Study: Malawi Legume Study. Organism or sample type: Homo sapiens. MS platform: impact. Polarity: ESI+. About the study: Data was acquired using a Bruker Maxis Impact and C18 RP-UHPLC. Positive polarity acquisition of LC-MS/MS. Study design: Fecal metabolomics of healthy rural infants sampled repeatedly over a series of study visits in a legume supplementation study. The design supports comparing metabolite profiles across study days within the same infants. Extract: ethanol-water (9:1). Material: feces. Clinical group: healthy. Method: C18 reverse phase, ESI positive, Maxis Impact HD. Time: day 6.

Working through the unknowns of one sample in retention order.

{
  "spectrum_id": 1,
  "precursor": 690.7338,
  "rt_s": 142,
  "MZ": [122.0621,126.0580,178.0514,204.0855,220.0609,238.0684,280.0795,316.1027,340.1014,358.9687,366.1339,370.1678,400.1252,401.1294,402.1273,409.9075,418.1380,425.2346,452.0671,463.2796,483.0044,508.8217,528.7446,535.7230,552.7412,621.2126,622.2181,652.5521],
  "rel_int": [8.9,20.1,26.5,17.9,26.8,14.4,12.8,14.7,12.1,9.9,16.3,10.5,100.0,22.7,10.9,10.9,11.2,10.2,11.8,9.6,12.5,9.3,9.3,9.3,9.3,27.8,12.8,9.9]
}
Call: Unassigned.

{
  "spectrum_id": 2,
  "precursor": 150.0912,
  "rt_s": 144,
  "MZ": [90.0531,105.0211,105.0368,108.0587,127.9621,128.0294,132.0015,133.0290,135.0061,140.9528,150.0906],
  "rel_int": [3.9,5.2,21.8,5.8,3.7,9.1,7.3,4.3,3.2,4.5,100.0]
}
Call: Best ion formula, uncertain: C9H12NO+.

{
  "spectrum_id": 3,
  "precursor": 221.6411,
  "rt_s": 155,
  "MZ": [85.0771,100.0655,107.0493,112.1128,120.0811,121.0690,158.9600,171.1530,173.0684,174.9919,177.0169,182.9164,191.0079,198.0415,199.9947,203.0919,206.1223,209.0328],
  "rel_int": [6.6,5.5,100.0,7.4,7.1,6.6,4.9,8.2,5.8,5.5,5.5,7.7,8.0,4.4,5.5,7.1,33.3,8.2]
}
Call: No confident match or formula.

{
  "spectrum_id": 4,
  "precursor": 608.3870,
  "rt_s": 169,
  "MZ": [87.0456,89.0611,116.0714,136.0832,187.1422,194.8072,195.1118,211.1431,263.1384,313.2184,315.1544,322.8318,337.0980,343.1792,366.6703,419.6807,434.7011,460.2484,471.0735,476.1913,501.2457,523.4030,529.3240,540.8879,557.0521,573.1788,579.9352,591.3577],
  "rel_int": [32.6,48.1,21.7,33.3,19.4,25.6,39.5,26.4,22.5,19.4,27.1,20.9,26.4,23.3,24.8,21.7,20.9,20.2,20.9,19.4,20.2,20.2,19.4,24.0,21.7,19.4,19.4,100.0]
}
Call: Best ion formula, uncertain: C26H58NO14+. A better scan would help confirm this. Some main peaks are unassigned, so the spectrum may be mixed.

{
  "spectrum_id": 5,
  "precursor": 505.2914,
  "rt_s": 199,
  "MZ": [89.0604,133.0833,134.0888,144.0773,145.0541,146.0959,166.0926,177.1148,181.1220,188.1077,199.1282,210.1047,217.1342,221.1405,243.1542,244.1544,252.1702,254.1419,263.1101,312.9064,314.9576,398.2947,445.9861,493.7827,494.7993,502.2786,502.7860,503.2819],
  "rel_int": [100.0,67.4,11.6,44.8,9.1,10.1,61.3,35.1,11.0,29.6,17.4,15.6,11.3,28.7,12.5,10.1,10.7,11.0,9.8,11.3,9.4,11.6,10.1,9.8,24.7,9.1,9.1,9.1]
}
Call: By mass alone: 89.0604 C4H9O2+. Possible markers: 89.0604 (polyethylene glycol unit).

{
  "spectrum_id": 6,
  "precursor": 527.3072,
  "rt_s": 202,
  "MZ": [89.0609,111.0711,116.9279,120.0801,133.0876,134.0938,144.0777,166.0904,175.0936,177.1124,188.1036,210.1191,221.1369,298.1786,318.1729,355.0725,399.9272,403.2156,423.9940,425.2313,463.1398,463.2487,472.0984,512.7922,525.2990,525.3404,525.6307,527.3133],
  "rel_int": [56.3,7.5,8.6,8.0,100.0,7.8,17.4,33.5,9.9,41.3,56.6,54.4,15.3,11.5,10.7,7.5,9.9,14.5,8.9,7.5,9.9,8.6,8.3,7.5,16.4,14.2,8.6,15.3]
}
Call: Best ion formula, uncertain: C24H47O12+. Some main peaks are unassigned, so the spectrum may be mixed.

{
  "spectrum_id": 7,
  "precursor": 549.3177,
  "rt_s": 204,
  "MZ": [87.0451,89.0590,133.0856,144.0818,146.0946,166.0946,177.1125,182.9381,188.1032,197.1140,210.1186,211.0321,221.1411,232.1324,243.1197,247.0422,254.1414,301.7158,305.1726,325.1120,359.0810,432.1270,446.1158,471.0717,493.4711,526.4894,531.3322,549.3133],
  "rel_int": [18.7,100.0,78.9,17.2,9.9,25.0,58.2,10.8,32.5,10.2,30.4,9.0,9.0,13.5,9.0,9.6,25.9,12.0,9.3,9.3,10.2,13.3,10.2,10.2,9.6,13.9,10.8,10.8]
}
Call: By mass alone: 144.0818 C10H10N+, 89.0590 C4H9O2+, 87.0451 C4H7O2+. Possible markers: 89.0590 (polyethylene glycol unit). Formula candidates: C29H45N2O8+ (65% of fragment height).

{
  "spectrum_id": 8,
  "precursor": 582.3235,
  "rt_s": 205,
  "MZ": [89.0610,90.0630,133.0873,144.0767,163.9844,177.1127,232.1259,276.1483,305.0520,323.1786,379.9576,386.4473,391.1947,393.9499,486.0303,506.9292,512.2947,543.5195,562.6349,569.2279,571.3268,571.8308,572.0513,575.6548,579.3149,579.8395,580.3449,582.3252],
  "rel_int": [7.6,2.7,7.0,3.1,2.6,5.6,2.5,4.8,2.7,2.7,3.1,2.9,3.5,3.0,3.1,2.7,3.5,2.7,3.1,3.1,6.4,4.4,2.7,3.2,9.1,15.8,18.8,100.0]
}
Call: By mass alone: 89.0610 C4H9O2+. Possible markers: 89.0610 (polyethylene glycol unit).

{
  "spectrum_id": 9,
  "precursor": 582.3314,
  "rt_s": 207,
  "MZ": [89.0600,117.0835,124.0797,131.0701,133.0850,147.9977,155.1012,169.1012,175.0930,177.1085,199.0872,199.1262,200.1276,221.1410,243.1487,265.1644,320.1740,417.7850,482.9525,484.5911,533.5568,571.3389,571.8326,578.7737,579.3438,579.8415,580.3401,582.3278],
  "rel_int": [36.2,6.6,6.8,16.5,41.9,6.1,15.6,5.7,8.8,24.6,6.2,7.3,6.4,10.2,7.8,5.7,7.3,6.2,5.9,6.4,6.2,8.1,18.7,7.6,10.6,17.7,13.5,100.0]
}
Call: By mass alone: 169.1012 C13H13+, 89.0600 C4H9O2+. Possible markers: 89.0600 (polyethylene glycol unit).

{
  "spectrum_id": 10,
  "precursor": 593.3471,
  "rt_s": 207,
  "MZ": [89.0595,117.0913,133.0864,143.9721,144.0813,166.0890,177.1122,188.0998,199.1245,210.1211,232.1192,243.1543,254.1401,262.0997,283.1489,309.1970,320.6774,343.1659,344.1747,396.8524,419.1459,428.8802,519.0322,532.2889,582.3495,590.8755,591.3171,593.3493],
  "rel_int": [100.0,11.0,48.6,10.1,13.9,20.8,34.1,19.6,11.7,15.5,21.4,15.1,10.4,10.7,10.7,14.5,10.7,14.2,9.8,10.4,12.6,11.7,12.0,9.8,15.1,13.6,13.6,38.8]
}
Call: By mass alone: 144.0813 C10H10N+, 89.0595 C4H9O2+. Possible markers: 89.0595 (polyethylene glycol unit).

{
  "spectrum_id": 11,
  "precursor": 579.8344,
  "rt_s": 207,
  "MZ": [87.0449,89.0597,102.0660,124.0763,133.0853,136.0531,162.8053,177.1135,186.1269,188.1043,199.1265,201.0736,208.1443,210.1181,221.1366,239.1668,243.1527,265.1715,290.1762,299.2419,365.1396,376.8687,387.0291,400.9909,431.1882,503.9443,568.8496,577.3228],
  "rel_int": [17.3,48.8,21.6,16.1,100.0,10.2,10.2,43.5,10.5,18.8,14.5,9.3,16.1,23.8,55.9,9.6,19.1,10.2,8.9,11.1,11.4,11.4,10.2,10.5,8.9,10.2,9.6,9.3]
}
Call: By mass alone: 89.0597 C4H9O2+, 87.0449 C4H7O2+. Possible markers: 89.0597 (polyethylene glycol unit).

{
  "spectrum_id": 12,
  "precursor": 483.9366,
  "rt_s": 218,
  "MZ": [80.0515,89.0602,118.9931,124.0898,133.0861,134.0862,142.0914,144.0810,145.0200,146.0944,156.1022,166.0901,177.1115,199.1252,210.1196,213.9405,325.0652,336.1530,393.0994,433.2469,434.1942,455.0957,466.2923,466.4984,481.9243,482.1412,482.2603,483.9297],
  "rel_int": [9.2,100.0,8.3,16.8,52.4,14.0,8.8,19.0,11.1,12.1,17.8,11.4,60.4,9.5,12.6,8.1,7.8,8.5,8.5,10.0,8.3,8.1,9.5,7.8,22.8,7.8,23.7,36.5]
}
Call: By mass alone: 144.0810 C10H10N+, 89.0602 C4H9O2+. Possible markers: 89.0602 (polyethylene glycol unit).

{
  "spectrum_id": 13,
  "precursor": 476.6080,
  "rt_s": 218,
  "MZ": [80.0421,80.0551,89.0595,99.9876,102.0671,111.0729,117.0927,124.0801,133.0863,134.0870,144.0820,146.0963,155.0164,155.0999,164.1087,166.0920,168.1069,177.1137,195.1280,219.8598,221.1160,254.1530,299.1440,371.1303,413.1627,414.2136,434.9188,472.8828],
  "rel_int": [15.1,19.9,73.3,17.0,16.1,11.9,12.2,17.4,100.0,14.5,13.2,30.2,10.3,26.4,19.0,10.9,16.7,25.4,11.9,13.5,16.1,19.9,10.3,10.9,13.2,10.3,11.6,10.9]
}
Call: By mass alone: 146.0963 C10H12N+, 144.0820 C10H10N+, 89.0595 C4H9O2+. Possible markers: 89.0595 (polyethylene glycol unit).

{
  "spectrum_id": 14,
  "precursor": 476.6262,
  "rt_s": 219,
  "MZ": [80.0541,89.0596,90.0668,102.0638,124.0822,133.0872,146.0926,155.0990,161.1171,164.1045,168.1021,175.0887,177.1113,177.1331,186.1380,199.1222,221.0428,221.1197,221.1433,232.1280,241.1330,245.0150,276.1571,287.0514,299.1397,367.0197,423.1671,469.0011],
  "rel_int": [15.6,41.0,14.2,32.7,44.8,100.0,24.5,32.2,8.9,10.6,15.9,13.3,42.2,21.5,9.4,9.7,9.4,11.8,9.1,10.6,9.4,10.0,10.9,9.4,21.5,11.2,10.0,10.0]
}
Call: By mass alone: 89.0596 C4H9O2+. Possible markers: 89.0596 (polyethylene glycol unit).

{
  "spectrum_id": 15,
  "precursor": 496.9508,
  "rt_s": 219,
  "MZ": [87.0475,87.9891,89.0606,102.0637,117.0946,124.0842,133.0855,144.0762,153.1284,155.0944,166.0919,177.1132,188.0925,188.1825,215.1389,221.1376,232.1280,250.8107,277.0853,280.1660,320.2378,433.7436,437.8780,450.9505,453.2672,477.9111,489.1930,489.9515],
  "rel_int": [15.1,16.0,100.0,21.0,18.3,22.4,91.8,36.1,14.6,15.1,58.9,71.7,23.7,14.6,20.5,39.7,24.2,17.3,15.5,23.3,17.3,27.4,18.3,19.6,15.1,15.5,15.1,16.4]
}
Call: Precursor loses C3H9N to 437.8780. By mass alone: 153.1284 C10H17O+, 144.0762 C5H10N3O2+, 89.0606 C4H9O2+. Possible markers: 89.0606 (polyethylene glycol unit).

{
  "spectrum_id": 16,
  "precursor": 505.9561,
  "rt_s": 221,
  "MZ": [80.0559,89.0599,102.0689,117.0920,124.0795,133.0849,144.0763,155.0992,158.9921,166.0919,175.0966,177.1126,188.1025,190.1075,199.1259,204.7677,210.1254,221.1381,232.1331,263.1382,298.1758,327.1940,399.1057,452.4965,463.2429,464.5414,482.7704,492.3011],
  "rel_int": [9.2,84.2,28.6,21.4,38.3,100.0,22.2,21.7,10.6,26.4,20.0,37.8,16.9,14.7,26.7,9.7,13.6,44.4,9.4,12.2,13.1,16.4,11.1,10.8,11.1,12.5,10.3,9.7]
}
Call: By mass alone: 117.0920 C6H13O2+, 89.0599 C4H9O2+. Possible markers: 89.0599 (polyethylene glycol unit).

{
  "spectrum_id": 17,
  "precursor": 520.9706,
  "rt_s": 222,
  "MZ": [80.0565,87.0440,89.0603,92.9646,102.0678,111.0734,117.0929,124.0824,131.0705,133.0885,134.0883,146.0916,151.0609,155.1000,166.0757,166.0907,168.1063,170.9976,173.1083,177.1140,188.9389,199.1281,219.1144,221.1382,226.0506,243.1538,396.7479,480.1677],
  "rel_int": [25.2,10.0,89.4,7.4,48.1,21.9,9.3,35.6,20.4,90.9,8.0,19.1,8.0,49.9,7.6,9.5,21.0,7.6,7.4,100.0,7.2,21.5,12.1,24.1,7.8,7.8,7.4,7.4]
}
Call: By mass alone: 146.0916 C5H12N3O2+, 89.0603 C4H9O2+, 87.0440 C4H7O2+. Possible markers: 89.0603 (polyethylene glycol unit).

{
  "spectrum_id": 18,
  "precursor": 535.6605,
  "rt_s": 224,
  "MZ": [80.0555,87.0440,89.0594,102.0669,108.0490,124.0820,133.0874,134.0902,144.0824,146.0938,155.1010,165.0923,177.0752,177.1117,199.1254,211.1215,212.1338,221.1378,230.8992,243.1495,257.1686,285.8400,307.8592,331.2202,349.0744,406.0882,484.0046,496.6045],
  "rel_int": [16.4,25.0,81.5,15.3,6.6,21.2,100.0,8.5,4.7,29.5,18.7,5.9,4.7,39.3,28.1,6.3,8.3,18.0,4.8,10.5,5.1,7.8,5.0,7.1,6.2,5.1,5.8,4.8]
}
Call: By mass alone: 165.0923 C10H13O2+, 89.0594 C4H9O2+, 87.0440 C4H7O2+. Possible markers: 89.0594 (polyethylene glycol unit).

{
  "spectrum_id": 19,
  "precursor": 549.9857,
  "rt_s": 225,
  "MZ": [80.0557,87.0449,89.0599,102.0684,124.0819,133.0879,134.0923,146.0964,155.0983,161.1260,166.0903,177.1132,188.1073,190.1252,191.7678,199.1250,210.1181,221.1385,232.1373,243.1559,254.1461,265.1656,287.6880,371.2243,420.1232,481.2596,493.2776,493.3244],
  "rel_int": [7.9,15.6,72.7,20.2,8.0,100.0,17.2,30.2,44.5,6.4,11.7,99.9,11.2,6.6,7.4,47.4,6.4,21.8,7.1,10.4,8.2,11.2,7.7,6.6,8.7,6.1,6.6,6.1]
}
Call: By mass alone: 146.0964 C10H12N+, 89.0599 C4H9O2+, 87.0449 C4H7O2+. Possible markers: 89.0599 (polyethylene glycol unit).
